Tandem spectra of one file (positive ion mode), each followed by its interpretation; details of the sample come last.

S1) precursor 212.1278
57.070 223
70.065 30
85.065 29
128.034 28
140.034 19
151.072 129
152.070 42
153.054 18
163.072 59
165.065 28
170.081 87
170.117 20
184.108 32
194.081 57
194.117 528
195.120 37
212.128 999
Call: Ion C11H18NO3+, likely [M+H]+ of C11H17NO3; structure open. It comes off at 0.6 min.
Peak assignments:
57.070 = C4H9+
70.065 = C4H8N+
85.065 = C5H9O+
128.034 = C5H6NO3+
152.070 = C8H10NO2+
170.081 = C8H12NO3+
194.117 = C11H16NO2+
212.128 = C11H18NO3+ precursor

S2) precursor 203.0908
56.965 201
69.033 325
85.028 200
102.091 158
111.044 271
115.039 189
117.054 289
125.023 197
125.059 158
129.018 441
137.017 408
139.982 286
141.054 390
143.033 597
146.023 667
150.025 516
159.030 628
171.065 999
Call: Ion C9H15O5+, likely [M+H]+ of C9H14O5; structure open. It comes off at 1.5 min.
Peak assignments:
69.033 = C4H5O+
85.028 = C4H5O2+
111.044 = C6H7O2+
115.039 = C5H7O3+
117.054 = C5H9O3+
125.023 = C6H5O3+
125.059 = C7H9O2+
129.018 = C5H5O4+
141.054 = C7H9O3+
143.033 = C6H7O4+
171.065 = C8H11O4+

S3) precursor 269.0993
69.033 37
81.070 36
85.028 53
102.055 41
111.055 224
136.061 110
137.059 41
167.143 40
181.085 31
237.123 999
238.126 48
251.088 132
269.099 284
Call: Ion formula probably C11H18NaO6+. This ion alone may not settle the call. Much of the strong signal is not assigned to this ion. It comes off at 1.5 min.

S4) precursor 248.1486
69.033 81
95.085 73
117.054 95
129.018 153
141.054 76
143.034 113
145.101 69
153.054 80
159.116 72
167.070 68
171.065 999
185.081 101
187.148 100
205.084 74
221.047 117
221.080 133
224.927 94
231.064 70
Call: Ion C11H22NO5+, likely [M+NH4]+ of C11H18O5; structure open. It comes off at 1.5 min.
Peak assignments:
69.033 = C4H5O+
95.085 = C7H11+
117.054 = C5H9O3+
129.018 = C5H5O4+
153.054 = C8H9O3+
167.070 = C9H11O3+
171.065 = C8H11O4+
185.081 = C9H13O4+

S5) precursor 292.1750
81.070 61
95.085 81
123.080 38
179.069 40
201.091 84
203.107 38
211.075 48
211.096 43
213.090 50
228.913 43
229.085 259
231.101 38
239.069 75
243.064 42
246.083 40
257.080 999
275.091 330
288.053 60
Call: Ion formula probably C13H26NO6+. This ion alone may not settle the call. Much of the strong signal is not assigned to this ion. It comes off at 1.6 min.

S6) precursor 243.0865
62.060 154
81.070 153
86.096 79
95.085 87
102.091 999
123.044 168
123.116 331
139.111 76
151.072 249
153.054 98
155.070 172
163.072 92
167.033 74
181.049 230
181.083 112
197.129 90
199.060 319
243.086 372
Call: Ion formula probably C11H15O6+. This scan alone may not settle the call. It comes off at 1.8 min.

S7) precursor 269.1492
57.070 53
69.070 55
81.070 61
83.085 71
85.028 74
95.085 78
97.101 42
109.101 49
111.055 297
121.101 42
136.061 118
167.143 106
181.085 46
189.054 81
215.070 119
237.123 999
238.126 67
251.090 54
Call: Mass differences fit CH4O to 237.123. Fragments with one fitting formula: 167.143 C11H19O+, 136.061 C5H6N5+, 111.055 C5H7N2O+, 95.085 C7H11+, 85.028 C4H5O2+, 83.085 C6H11+, 81.070 C6H9+, 69.070 C5H9+, 57.070 C4H9+. Ranked ion formulas (unconfirmed): C13H21N2O4+, score 0.11. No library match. It comes off at 1.8 min.

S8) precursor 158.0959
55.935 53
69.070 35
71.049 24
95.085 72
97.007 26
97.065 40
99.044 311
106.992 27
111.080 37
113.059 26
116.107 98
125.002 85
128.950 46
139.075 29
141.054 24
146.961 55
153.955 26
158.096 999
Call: Ion formula C11H12N+; adduct and structure open. May be an in-source fragment. It comes off at 1.9 min.

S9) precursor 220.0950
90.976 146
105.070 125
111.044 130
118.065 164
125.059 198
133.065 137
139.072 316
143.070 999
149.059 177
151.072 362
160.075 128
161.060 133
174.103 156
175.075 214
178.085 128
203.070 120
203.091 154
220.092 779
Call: Mass differences fit NH3 to 203.070, C2H2O to 178.085, CH3NO to 175.075, C2H4O2 to 160.075. Fragments with one fitting formula: 143.070 C7H11O3+, 125.059 C7H9O2+, 118.065 C8H8N+, 111.044 C6H7O2+, 105.070 C8H9+. No confident formula. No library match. It comes off at 2.3 min.

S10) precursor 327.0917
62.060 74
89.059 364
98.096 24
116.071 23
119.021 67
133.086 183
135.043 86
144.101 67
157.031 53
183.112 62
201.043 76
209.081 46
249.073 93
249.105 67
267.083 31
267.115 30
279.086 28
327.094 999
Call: Fragments with one fitting formula: 133.086 C6H13O3+, 116.071 C5H10NO2+, 98.096 C6H12N+, 89.059 C4H9O2+, 62.060 C2H8NO+. No confident formula. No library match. It comes off at 2.5 min.

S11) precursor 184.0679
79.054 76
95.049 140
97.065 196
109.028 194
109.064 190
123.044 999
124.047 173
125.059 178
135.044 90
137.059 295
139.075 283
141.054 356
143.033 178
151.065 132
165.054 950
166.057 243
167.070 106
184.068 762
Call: Fragments with one fitting formula: 109.064 C7H9O+. No confident formula. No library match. It comes off at 2.6 min.

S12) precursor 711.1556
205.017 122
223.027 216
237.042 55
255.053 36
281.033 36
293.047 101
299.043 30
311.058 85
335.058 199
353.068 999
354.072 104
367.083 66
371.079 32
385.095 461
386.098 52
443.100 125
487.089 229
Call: Ranked ion formulas (unconfirmed): C31H35O17S+, score 0.09. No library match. It comes off at 2.6 min.

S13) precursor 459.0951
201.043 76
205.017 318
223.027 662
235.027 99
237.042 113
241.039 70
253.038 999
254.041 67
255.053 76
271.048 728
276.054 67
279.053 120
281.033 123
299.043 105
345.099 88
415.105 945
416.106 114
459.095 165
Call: Mass differences fit CO2 to 415.105. Ranked ion formulas (unconfirmed): C20H19N4O7S+, score 0.21. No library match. It comes off at 2.7 min.

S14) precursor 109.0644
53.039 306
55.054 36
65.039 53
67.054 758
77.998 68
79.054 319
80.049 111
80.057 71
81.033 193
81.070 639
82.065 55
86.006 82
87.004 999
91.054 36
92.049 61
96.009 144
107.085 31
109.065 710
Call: Ion C7H9O+, likely [M+H]+ of C7H8O; structure open. It comes off at 2.7 min.
Candidates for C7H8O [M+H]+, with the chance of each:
6% 2-Allylfuran, C=CCc1ccco1
4% 3-prop-2-enylfuran, C=CCc1ccoc1
90% other
Peak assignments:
53.039 = C4H5+
65.039 = C5H5+
67.054 = C5H7+
79.054 = C6H7+
81.033 = C5H5O+
81.070 = C6H9+
109.065 = C7H9O+ precursor

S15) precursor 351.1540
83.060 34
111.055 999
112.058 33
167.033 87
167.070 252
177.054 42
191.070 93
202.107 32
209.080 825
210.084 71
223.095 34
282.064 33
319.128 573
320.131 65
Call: Ion C17H23N2O6+, likely [M+H]+ of C17H22N2O6; structure open. It comes off at 2.8 min.
Peak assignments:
111.055 = C5H7N2O+
167.033 = C8H7O4+
167.070 = C9H11O3+
177.054 = C10H9O3+
191.070 = C11H11O3+
209.080 = C11H13O4+
319.128 = C16H19N2O5+

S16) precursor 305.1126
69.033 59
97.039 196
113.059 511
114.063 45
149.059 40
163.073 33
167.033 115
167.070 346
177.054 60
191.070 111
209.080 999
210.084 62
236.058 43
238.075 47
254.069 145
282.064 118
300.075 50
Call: Fragments with one fitting formula: 113.059 C6H9O2+, 97.039 C4H5N2O+, 69.033 C4H5O+. Ranked ion formulas (unconfirmed): C15H17N2O5+, score 0.32. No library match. It comes off at 2.8 min.

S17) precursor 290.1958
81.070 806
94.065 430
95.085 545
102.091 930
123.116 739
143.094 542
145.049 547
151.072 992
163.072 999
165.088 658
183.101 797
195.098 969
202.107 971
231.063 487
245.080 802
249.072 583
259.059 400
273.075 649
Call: Ion formula probably C14H28NO5+. This ion alone may not settle the call. Much of the strong signal is not assigned to this ion. It comes off at 2.8 min.

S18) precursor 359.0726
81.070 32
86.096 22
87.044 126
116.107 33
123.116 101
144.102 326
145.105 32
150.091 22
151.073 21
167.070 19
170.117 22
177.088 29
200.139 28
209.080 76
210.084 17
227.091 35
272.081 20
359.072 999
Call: Fragments with one fitting formula: 150.091 C9H12NO+, 144.102 C7H14NO2+, 123.116 C9H15+, 116.107 C6H14NO+, 87.044 C4H7O2+, 86.096 C5H12N+, 81.070 C6H9+. No confident formula. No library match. It comes off at 2.8 min.

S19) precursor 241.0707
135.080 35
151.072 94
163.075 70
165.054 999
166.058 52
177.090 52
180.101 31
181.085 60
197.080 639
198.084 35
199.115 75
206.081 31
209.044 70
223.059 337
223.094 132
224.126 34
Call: Ion C11H13O6+, likely [M+H]+ of C11H12O6; structure open. It comes off at 2.9 min.
Peak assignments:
163.075 = C10H11O2+
165.054 = C9H9O3+
197.080 = C10H13O4+
209.044 = C10H9O5+
223.059 = C11H11O5+

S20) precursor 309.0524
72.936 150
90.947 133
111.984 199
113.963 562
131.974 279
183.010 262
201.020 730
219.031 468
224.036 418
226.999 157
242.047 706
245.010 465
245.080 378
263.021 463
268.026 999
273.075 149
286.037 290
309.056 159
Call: Reads as iron adduct ion (FeC12H17N2O4+). It comes off at 3.0 min.

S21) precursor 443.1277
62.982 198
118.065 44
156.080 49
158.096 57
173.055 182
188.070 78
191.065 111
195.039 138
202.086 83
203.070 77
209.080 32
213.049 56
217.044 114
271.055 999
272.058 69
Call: Fragments with one fitting formula: 173.055 C6H9N2O4+, 158.096 C11H12N+. Ranked ion formulas (unconfirmed): C18H23N2O11+, score 0.37. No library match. It comes off at 3.1 min.

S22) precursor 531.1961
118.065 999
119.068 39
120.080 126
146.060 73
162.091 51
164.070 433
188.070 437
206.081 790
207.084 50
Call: Ion C26H31N2O10+, likely [2M+H]+ of C13H15NO5; structure open. This ion alone may not settle the call. It comes off at 3.1 min.
Peak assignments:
118.065 = C8H8N+
120.080 = C8H10N+
146.060 = C9H8NO+
162.091 = C10H12NO+
164.070 = C9H10NO2+
188.070 = C11H10NO2+
206.081 = C11H12NO3+

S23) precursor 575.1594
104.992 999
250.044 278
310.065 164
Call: Ranked ion formulas (unconfirmed): C27H32N2O8PS+, score 0.17. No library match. It comes off at 3.1 min.

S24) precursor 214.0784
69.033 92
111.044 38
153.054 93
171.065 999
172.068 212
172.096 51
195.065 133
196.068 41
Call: Ion C10H13O5+, likely [M+H]+ of C10H12O5; structure open. What was isolated is the M+1 isotope of that ion. It comes off at 3.2 min.

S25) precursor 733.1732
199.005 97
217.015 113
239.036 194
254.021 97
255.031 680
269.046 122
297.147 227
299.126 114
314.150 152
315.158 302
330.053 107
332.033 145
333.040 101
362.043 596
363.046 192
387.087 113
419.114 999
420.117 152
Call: No confident formula. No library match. It comes off at 3.2 min.

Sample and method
Source: Alternaria
Mass spectrometer: Q Exactive
Sample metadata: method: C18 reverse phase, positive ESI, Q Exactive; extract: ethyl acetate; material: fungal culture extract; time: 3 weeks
Study: Chemical and Genetic Fungal Diversity
Accession: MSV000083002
